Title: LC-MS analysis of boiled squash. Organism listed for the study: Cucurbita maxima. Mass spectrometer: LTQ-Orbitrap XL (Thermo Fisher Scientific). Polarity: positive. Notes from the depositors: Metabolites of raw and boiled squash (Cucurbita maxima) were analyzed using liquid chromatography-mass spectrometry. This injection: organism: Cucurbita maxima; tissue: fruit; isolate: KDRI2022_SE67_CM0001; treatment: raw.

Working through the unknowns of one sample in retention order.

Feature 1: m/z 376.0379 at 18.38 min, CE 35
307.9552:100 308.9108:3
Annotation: Tentative composition C15H17Cl3N3O2+. This scan alone may not settle the call. Much of the strong signal is not assigned to this ion.

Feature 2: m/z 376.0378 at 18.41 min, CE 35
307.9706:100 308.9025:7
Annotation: Tentative composition C15H17Cl3N3O2+. Much of the strong signal is not assigned to this ion.

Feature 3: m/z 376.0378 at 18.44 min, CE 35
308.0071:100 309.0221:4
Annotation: Tentative composition C15H17Cl3N3O2+. This scan alone may not settle the call. Much of the strong signal is not assigned to this ion.

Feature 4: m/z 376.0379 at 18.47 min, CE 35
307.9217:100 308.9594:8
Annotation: Tentative composition C15H17Cl3N3O2+. This scan alone may not settle the call. Much of the strong signal is not assigned to this ion.

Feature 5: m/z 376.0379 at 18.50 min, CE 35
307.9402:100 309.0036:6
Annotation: Tentative composition C15H17Cl3N3O2+. This scan alone may not settle the call. Much of the strong signal is not assigned to this ion.

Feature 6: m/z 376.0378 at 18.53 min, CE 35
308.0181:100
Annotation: Tentative composition C15H17Cl3N3O2+. This scan alone may not settle the call. Much of the strong signal is not assigned to this ion.

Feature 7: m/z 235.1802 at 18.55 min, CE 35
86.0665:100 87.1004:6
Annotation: Tentative composition C14H23N2O+. Much of the strong signal is not assigned to this ion.

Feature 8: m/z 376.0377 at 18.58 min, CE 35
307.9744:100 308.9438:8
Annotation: Likely Prochloraz, CCCN(CCOc1c(Cl)cc(Cl)cc1Cl)C(=O)n1ccnc1 or a close isomer (C15H16Cl3N3O2, [M+H]+). This scan alone may not settle the call. Estimated probability 0.74.
Candidates for C15H16Cl3N3O2 [M+H]+, with the chance of each: Prochloraz, CCCN(CCOc1c(Cl)cc(Cl)cc1Cl)C(=O)n1ccnc1 16% | none of these 84%
Peak formulas, by exact mass: m/z 307.9744 C10H9Cl3N3O2+

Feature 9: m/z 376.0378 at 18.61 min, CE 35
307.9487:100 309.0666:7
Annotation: Tentative composition C15H17Cl3N3O2+. This scan alone may not settle the call. Much of the strong signal is not assigned to this ion.

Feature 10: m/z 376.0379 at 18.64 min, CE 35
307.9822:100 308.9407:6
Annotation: Tentative composition C15H17Cl3N3O2+. This scan alone may not settle the call.

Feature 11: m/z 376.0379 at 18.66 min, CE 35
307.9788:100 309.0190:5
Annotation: Tentative composition C15H17Cl3N3O2+. This scan alone may not settle the call.

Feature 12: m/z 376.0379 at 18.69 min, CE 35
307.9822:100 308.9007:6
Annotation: Tentative composition C15H17Cl3N3O2+. This scan alone may not settle the call.

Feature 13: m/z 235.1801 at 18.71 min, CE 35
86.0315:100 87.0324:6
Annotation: Tentative composition C14H23N2O+. Much of the strong signal is not assigned to this ion.

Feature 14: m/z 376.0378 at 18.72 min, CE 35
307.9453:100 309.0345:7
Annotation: Tentative composition C15H17Cl3N3O2+. This scan alone may not settle the call. Much of the strong signal is not assigned to this ion.

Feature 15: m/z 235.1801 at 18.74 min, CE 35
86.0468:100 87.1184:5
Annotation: Tentative composition C14H23N2O+. Estimated probability 0.66.
Peak formulas, by exact mass: m/z 87.1184 C6H15+

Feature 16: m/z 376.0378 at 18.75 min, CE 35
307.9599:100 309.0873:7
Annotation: Tentative composition C15H17Cl3N3O2+. This scan alone may not settle the call. Much of the strong signal is not assigned to this ion.

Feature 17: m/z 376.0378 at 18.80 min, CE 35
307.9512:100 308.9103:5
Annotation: Tentative composition C15H17Cl3N3O2+. This scan alone may not settle the call. Much of the strong signal is not assigned to this ion.

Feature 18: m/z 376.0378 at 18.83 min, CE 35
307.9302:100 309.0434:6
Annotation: Tentative composition C15H17Cl3N3O2+. This scan alone may not settle the call. Much of the strong signal is not assigned to this ion.

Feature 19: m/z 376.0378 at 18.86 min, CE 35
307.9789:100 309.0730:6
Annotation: Tentative composition C15H17Cl3N3O2+. This scan alone may not settle the call.

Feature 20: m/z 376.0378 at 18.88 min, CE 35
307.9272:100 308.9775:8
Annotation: Tentative composition C15H17Cl3N3O2+. This scan alone may not settle the call. Much of the strong signal is not assigned to this ion.

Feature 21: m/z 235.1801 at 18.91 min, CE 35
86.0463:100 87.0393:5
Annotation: Tentative composition C14H23N2O+. Estimated probability 0.65.

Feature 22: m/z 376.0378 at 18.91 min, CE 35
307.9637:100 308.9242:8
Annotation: Tentative composition C15H17Cl3N3O2+. This scan alone may not settle the call. Much of the strong signal is not assigned to this ion.
